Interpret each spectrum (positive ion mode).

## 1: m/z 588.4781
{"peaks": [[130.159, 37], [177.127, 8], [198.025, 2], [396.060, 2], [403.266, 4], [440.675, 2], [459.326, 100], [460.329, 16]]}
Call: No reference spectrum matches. Ranked ion formulas (unconfirmed): C40H62NO2+ 0.45. Fragments with one fitting formula: 130.159 C8H20N+. Eluted at 440 s.

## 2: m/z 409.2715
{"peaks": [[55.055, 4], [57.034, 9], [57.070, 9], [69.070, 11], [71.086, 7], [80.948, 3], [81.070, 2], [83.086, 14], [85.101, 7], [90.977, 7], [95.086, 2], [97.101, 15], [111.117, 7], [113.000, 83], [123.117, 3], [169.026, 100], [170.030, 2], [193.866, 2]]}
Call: C20H42O6P+; most likely C20H41O6P as [M+H]+. No structure assigned. Eluted at 446 s.
Peaks: 57.034 C3H5O+ | 57.070 C4H9+ | 69.070 C5H9+ | 71.086 C5H11+ | 83.086 C6H11+ | 85.101 C6H13+ | 97.101 C7H13+ | 111.117 C8H15+ | 113.000 CH6O4P+ | 169.026 C4H10O5P+
Structure candidates for C20H41O6P [M+H]+, most likely first: 19% CCCCCCCCCCCCCCCC1OCC(COP(=O)(O)OC)O1 (in silico) | 81% none of these

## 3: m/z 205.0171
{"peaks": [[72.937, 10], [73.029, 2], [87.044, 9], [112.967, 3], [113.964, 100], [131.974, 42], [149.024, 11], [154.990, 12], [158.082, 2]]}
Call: Reads as inorganic or metal-containing ion. Eluted at 443 s.

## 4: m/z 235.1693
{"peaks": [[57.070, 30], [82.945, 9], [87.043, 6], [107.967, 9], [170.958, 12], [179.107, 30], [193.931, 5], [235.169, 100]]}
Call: Tentatively 3,5-Ditert-butyl-4-hydroxybenzaldehyde, CC(C)(C)c1cc(C=O)cc(C(C)(C)C)c1O (C15H22O2, [M+H]+). Eluted at 454 s.
Peaks: 57.070 C4H9+ (loss of C11H14O2) | 87.043 C4H7O2+ (loss of C11H16) | 179.107 C11H15O2+ (loss of C4H8) | 235.169 C15H23O2+ (precursor)
Structure candidates for C15H22O2 [M+H]+, most likely first: 66% 3,5-Ditert-butyl-4-hydroxybenzaldehyde, CC(C)(C)c1cc(C=O)cc(C(C)(C)C)c1O | 19% 3,5-Di-tert-butylsalicylaldehyde, CC(C)(C)c1cc(C=O)c(O)c(C(C)(C)C)c1 | 3% 3,5-Di-tert-butylbenzoic acid, CC(C)(C)c1cc(C(=O)O)cc(C(C)(C)C)c1 | 12% none of these

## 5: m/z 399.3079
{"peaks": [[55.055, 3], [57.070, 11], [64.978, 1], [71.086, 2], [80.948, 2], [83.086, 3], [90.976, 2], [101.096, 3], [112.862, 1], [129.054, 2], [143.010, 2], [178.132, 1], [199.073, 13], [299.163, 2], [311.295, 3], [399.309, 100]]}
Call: C21H44NaO5+; most likely C21H44O5 as [M+Na]+. No structure assigned. Likely class: Organooxygen compounds. This ion alone may not settle the call. Eluted at 447 s.
Peaks: 55.055 C4H7+ | 57.070 C4H9+ | 71.086 C5H11+ | 83.086 C6H11+ | 101.096 C6H13O+ | 129.054 C6H9O3+ | 311.295 C20H39O2+ (loss of CH5NaO3) | 399.309 C21H44NaO5+ (precursor)

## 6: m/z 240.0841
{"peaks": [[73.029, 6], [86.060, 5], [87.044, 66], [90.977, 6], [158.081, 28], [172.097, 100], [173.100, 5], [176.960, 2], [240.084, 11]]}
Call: Ion formula probably C9H15NNaO5+. This ion alone may not settle the call. Eluted at 444 s.
Peaks: 73.029 C3H5O2+ (loss of C6H10NNaO3) | 86.060 C4H8NO+ (loss of C5H7NaO4) | 87.044 C4H7O2+ (loss of C5H8NNaO3) | 158.081 C7H12NO3+ (loss of C2H3NaO2) | 172.097 C8H14NO3+ (loss of CHNaO2) | 240.084 C9H15NNaO5+ (precursor)

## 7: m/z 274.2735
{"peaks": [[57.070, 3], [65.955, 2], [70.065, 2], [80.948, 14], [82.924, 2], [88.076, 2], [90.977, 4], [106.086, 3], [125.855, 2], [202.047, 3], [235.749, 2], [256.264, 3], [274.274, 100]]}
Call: The ion is C16H36NO2+. Eluted at 452 s.

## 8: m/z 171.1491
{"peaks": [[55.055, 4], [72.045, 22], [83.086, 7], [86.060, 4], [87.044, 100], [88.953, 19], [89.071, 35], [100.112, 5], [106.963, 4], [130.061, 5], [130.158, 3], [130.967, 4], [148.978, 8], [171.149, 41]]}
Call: C9H19N2O+; most likely C9H18N2O as [M+H]+. No structure assigned. Some main peaks are unassigned, so the spectrum may be mixed. Eluted at 440 s.

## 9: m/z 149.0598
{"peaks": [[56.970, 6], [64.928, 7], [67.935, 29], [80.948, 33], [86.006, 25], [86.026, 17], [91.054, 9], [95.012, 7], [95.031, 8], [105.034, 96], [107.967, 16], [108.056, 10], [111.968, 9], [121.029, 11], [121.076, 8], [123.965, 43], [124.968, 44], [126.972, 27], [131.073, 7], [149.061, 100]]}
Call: Ion formula probably C9H9O2+. Eluted at 441 s.

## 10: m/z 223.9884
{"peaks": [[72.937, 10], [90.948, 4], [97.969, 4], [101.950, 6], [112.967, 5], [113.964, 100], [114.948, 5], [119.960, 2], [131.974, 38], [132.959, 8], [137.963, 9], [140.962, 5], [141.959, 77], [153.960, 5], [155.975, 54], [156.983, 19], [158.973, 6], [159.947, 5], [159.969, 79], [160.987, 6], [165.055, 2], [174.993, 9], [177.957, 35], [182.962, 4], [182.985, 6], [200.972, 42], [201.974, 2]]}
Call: Reads as inorganic or metal-containing ion. Eluted at 443 s.

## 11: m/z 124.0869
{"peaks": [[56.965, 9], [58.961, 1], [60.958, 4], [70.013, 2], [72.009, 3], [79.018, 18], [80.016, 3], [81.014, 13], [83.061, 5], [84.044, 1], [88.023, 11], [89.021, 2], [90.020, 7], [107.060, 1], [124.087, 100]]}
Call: Ion formula probably C6H10N3+. Eluted at 458 s.

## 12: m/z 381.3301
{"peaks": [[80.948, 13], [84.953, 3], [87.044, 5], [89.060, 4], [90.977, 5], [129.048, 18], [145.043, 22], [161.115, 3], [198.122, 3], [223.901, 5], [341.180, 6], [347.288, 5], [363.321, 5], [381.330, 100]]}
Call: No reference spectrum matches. No formula scored well. Precursor loses H2O to 363.321. Fragments with one fitting formula: 89.060 C4H9O2+, 87.044 C4H7O2+. Eluted at 440 s.

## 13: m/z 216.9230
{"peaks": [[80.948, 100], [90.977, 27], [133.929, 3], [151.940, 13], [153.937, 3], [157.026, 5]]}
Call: Probably not a sample metabolite as such: salt cluster ion, C2H2O4ClNa4+. Eluted at 447 s.

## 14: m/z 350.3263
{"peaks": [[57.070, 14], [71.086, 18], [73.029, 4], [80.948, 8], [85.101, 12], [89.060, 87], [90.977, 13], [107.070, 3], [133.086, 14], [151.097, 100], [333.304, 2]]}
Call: [M+NH4]+ of C19H40O4; a weak lead is 2-[2-(2-tridecoxyethoxy)ethoxy]ethanol, CCCCCCCCCCCCCOCCOCCOCCO or something close to it. Likely class: Organooxygen compounds. Eluted at 440 s.
Peaks: 57.070 C4H9+ | 71.086 C5H11+ | 73.029 C3H5O2+ | 85.101 C6H13+ | 151.097 C6H15O4+ (loss of C13H29N)
Structure candidates for C19H40O4 [M+NH4]+, most likely first: 57% 2-[2-(2-tridecoxyethoxy)ethoxy]ethanol, CCCCCCCCCCCCCOCCOCCOCCO | 7% 2-[2-[2-(11-methyldodecoxy)ethoxy]ethoxy]ethanol, CC(C)CCCCCCCCCCOCCOCCOCCO | 36% none of these

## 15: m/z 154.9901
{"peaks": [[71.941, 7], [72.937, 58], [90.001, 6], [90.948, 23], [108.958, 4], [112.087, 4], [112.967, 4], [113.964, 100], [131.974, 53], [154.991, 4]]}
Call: Reads as inorganic or metal-containing ion. Eluted at 455 s.

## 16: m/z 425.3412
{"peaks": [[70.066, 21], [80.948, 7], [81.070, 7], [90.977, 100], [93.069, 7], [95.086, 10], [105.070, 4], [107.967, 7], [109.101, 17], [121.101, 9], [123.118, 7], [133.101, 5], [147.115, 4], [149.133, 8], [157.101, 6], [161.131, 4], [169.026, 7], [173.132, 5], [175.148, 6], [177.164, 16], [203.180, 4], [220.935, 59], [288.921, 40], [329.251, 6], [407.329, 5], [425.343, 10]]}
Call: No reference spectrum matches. No formula scored well. Fragments with one fitting formula: 157.101 C12H13+, 149.133 C11H17+, 133.101 C10H13+, 123.118 C9H15+, 121.101 C9H13+, 109.101 C8H13+, 95.086 C7H11+, 93.069 C7H9+, 81.070 C6H9+, 70.066 C4H8N+. Eluted at 449 s.

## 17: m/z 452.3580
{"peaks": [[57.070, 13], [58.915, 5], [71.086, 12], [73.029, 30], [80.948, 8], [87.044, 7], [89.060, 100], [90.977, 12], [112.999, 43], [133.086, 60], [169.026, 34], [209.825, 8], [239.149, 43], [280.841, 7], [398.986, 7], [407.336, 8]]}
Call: Ion formula probably C23H50NO7+. Eluted at 458 s.
Peaks: 57.070 C4H9+ | 71.086 C5H11+ | 73.029 C3H5O2+ | 87.044 C4H7O2+ | 89.060 C4H9O2+ | 133.086 C6H13O3+ | 239.149 C10H23O6+ | 407.336 C22H47O6+ (loss of CH3NO)
Structure candidates for C23H46O7 [M+NH4]+, most likely first: 9% C=CCCCCCCCCCOCCOCCOCCOCCOCCOCCO | 5% CCCCCCCCCCCCC(=O)OCCOCCOCCOCCOCCO (in silico) | 86% none of these

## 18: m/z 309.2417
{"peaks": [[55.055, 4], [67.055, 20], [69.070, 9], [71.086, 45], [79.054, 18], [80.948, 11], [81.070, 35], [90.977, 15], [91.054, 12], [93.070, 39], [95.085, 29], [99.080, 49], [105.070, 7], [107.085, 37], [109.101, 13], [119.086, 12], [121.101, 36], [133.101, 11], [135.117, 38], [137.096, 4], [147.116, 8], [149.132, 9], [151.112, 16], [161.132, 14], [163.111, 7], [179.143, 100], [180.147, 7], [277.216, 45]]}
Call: A weak lead: FA 18:3;O methyl ester, C19H32O3, [M+H]+. Eluted at 443 s.
Peaks: 55.055 C4H7+ | 67.055 C5H7+ | 69.070 C5H9+ | 71.086 C5H11+ | 79.054 C6H7+ | 81.070 C6H9+ | 91.054 C7H7+ | 93.070 C7H9+ | 95.085 C7H11+ | 99.080 C6H11O+ | 105.070 C8H9+ | 107.085 C8H11+ | 109.101 C8H13+ | 119.086 C9H11+ (loss of C10H22O3) | 121.101 C9H13+ (loss of C10H20O3) | 133.101 C10H13+ (loss of C9H20O3) | 135.117 C10H15+ (loss of C9H18O3) | 137.096 C9H13O+ (loss of C10H20O2) | 147.116 C11H15+ (loss of C8H18O3) | 149.132 C11H17+ (loss of C8H16O3) | 151.112 C10H15O+ (loss of C9H18O2) | 161.132 C12H17+ (loss of C7H16O3) | 163.111 C11H15O+ (loss of C8H18O2) | 179.143 C12H19O+ (loss of C7H14O2) | 277.216 C18H29O2+ (loss of CH4O)

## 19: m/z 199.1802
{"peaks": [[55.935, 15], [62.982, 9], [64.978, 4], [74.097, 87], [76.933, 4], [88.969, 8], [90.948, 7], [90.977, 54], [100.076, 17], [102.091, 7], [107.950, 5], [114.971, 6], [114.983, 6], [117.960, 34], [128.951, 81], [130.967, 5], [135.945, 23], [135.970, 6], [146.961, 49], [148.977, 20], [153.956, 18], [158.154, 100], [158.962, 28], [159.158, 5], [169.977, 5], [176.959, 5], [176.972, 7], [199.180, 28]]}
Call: Ion formula probably C11H23N2O+. Some main peaks are unassigned, so the spectrum may be mixed. Eluted at 456 s.

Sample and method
Species: Mus musculus
Acquired on: Q Exactive
Preparation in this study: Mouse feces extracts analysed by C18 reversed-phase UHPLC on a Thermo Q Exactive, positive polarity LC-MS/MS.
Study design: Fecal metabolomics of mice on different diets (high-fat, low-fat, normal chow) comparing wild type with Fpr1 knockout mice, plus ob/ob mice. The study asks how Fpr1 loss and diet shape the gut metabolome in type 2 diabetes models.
Genotype: Fpr1 knockout
Medium: normal chow diet
Material: feces
Dataset: SEED - Fpr1
Tags: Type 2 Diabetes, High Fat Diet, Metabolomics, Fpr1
